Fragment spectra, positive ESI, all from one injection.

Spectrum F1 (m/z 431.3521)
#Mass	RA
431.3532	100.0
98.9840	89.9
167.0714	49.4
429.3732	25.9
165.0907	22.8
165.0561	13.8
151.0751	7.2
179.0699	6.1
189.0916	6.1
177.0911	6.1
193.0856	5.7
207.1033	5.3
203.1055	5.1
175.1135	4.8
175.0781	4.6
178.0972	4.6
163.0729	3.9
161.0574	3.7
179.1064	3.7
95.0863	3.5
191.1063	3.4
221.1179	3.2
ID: Ion formula probably C28H47O3+. A better scan would help confirm this. Retention 9.2 min.

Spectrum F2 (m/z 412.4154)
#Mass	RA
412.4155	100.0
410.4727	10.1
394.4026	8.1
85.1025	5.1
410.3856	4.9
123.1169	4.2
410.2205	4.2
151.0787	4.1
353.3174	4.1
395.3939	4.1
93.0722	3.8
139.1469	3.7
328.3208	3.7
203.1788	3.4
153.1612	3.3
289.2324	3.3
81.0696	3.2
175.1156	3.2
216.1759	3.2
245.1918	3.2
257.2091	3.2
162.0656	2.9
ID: Ion formula probably C26H54NO2+. Retention 9.2 min.

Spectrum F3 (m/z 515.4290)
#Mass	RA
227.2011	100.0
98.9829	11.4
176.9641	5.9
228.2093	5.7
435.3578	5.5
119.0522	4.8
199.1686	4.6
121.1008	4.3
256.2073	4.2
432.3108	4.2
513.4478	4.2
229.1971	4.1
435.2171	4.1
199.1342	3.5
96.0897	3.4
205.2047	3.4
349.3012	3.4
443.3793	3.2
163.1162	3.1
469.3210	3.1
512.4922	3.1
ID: C30H59O6+; most likely C30H58O6 as [M+H]+. No structure assigned. A better scan would help confirm this. Confidence 0.89. Retention 9.3 min.
Possible structures for C30H58O6 [M+H]+ (probability): 2-[2-(2-dodecanoyloxyethoxy)ethoxy]ethyl dodecanoate, CCCCCCCCCCCC(=O)OCCOCCOCCOC(=O)CCCCCCCCCCC: 0.36; other: 0.64
Peaks: m/z 121.1008 C9H13+; m/z 199.1686 C12H23O2+; m/z 227.2011 C14H27O2+

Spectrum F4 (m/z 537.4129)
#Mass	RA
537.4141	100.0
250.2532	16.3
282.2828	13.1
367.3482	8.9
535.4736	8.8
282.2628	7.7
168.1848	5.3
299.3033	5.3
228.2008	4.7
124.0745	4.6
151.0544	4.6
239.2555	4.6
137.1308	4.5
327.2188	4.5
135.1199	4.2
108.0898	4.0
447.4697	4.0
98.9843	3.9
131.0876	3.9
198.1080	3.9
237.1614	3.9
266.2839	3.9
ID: Composition C30H58NaO6+; not identified further. This ion alone may not settle the call. Retention 9.3 min.

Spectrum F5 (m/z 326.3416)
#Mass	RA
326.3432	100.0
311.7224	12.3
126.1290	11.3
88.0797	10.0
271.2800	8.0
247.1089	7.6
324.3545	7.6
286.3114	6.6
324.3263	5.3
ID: Ion formula probably C21H44NO+. A better scan would help confirm this. Retention 9.0 min.

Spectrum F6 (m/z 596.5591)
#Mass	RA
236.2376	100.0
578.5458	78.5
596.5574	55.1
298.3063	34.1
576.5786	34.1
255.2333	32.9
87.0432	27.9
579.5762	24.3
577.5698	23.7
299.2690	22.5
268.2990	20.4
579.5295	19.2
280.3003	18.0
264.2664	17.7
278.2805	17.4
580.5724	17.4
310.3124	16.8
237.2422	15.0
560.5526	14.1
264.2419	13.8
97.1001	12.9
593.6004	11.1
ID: No confident match or formula. Retention 9.3 min.

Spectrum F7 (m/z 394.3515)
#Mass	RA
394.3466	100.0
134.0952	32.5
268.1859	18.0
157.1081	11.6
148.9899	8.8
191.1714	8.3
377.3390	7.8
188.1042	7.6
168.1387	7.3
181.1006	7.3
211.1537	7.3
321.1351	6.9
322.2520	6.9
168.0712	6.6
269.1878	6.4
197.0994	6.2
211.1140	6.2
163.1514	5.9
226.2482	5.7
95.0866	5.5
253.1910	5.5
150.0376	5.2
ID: Low-mass fragments fit 168.1387 C10H18NO+, 157.1081 C6H13N4O+. Retention 9.0 min.

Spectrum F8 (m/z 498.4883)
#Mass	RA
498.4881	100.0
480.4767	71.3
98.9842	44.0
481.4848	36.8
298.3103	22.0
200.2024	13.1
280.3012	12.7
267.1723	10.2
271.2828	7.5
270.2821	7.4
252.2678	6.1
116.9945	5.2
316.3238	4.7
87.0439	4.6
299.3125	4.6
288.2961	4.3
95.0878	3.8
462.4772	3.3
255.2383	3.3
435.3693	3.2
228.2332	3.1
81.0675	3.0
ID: Likely the lipid Cer 31:0;O2 (C31H63NO3, [M+H]+). Confidence 0.74. Retention 9.2 min.
Peaks: m/z 87.0439 C4H7O2+; m/z 228.2332 C14H30NO+; m/z 252.2678 C17H34N+; m/z 280.3012 C19H38N+; m/z 298.3103 C19H40NO+; m/z 480.4767 C31H62NO2+ (H2O lost); m/z 498.4881 precursor

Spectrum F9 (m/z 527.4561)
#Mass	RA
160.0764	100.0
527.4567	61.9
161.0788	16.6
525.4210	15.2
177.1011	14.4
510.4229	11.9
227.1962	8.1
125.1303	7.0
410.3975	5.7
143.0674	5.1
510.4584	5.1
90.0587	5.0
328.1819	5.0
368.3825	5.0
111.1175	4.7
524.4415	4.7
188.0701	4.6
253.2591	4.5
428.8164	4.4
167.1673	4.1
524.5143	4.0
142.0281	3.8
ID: Likely N-lignoceroyl-5-hydroxytryptamide, CCCCCCCCCCCCCCCCCCCCCCCC(=O)NCCc1c[nH]c2ccc(O)cc12 or a close isomer (C34H58N2O2, [M+H]+). Confidence 0.75. Retention 9.1 min.
Possible structures for C34H58N2O2 [M+H]+ (probability): N-lignoceroyl-5-hydroxytryptamide, CCCCCCCCCCCCCCCCCCCCCCCC(=O)NCCc1c[nH]c2ccc(O)cc12: 0.43; other: 0.57
Peaks: m/z 111.1175 C8H15+; m/z 160.0764 C10H10NO+; m/z 188.0701 C11H10NO2+; m/z 527.4567 precursor

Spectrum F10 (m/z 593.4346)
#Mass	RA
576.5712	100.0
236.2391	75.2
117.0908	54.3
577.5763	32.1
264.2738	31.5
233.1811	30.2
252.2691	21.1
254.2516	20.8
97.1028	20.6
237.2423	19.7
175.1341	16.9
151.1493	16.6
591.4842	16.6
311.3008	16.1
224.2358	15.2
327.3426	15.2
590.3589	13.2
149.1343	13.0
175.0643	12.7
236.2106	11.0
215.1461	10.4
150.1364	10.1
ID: Ion formula probably C30H61N2O9+. A better scan would help confirm this. Much of the strong signal is not assigned to this ion. Retention 9.3 min.

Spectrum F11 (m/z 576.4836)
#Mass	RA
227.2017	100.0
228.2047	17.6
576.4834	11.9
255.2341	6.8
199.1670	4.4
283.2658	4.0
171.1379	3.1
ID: Ion formula probably C32H66NO7+. This ion alone may not settle the call. Confidence 0.89. Retention 9.2 min.
Peaks: m/z 227.2017 C14H27O2+; m/z 576.4834 precursor

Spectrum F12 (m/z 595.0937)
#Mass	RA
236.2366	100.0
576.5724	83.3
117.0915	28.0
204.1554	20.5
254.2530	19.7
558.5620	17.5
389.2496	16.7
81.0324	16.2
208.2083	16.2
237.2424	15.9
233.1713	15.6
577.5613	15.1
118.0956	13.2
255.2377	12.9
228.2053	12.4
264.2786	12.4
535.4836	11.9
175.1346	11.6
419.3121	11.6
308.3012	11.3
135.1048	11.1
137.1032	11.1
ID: Low-mass fragments fit 117.0915 C6H13O2+. Retention 9.3 min.

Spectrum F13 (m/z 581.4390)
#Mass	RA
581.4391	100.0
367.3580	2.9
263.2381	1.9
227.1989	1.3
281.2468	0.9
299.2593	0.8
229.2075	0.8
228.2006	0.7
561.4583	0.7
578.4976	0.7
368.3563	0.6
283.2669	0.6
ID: Ion formula probably C32H62NaO7+. This ion alone may not settle the call. Confidence 0.80. Retention 9.2 min.
Peaks: m/z 263.2381 C18H31O+; m/z 299.2593 C18H35O3+; m/z 367.3580 C24H47O2+; m/z 581.4391 precursor

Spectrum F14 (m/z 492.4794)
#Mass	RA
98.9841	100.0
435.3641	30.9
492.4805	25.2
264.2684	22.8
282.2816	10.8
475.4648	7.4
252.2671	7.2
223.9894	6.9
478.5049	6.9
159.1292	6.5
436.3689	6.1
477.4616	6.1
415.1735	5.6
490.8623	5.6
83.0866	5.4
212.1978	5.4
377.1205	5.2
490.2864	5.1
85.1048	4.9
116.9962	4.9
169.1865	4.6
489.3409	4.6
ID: Ion formula probably C32H62NO2+. A better scan would help confirm this. Much of the strong signal is not assigned to this ion. Retention 9.3 min.

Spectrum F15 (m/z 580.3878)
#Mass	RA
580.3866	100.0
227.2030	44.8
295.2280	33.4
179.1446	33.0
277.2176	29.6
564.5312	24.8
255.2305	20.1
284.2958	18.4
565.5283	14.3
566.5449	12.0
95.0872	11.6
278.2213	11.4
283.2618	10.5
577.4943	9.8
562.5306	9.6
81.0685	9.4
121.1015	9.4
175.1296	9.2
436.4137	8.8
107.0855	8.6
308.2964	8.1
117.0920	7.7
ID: Low-mass fragments fit 121.1015 C9H13+, 117.0920 C6H13O2+, 107.0855 C8H11+. Retention 9.1 min.

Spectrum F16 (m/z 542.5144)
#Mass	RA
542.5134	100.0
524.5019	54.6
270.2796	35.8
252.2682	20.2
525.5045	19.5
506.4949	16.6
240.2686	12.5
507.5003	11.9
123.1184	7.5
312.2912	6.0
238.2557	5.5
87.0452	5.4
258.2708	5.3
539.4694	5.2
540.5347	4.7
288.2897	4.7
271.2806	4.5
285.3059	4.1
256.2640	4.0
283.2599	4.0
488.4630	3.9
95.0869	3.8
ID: Composition C33H68NO4+; not identified further. A better scan would help confirm this. Confidence 0.93. Retention 9.0 min.
Peaks: m/z 240.2686 C16H34N+; m/z 252.2682 C17H34N+; m/z 256.2640 C16H34NO+; m/z 270.2796 C17H36NO+; m/z 288.2897 C17H38NO2+; m/z 312.2912 C19H38NO2+; m/z 506.4949 C33H64NO2+ (2 H2O lost); m/z 542.5134 precursor

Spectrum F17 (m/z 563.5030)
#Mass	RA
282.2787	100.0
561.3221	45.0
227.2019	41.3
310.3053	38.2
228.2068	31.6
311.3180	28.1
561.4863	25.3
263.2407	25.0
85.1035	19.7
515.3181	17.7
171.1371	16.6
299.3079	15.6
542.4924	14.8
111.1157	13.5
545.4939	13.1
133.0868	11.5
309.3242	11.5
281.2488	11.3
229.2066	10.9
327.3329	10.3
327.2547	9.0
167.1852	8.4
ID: Mass differences fit H2O to 545.4939. Retention 9.3 min.

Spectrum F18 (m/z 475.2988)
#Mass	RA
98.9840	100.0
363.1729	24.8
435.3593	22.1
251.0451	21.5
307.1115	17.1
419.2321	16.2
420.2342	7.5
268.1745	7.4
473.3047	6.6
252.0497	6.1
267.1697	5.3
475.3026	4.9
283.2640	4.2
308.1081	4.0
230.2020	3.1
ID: Ion formula probably C28H44O4P+. A better scan would help confirm this. Confidence 0.76. Retention 9.0 min.
Peaks: m/z 98.9840 H4O4P+; m/z 363.1729 C20H28O4P+; m/z 475.3026 precursor

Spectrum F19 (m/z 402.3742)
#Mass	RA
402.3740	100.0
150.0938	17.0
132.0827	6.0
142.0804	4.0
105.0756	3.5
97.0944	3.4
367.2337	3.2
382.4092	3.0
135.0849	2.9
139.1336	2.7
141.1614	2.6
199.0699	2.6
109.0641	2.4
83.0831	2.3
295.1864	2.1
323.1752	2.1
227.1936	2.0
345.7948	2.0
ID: Ion formula probably C27H48NO+. A better scan would help confirm this. Retention 9.1 min.

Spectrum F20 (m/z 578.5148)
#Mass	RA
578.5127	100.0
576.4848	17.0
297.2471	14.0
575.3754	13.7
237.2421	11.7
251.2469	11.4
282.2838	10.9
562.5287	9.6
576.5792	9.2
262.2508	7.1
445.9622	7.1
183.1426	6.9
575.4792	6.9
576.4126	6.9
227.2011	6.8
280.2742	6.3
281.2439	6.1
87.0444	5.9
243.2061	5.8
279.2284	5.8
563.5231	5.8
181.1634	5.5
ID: Ion formula probably C36H68NO4+. A better scan would help confirm this. Retention 9.4 min.

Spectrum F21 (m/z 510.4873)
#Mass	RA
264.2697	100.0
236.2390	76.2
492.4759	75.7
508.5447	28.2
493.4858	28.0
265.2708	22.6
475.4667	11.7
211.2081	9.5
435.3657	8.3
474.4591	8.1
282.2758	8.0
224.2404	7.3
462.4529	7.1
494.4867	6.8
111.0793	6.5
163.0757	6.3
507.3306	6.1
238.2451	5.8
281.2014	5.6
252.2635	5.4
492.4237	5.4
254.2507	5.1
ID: C32H64NO3+; most likely C32H63NO3 as [M+H]+. No structure assigned. A better scan would help confirm this. Confidence 0.80. Retention 9.3 min.
Peaks: m/z 264.2697 C18H34N+; m/z 492.4759 C32H62NO2+ (H2O lost)

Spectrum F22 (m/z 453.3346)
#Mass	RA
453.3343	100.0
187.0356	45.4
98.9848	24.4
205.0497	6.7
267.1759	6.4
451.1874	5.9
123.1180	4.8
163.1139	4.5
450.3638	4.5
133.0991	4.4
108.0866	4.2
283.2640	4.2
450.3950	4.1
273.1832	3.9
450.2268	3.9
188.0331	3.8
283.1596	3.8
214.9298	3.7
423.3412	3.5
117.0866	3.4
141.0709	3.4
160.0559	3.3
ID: Ion formula probably C23H50O6P+. Retention 9.2 min.

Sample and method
Source: Homo sapiens
Acquired on: maXis impact HD
Material: stool (fecal swab)
Method: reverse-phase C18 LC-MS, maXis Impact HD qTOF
Extract: 90% ethanol-water
Dataset: American Gut Phase 1 - Metabolomics
MassIVE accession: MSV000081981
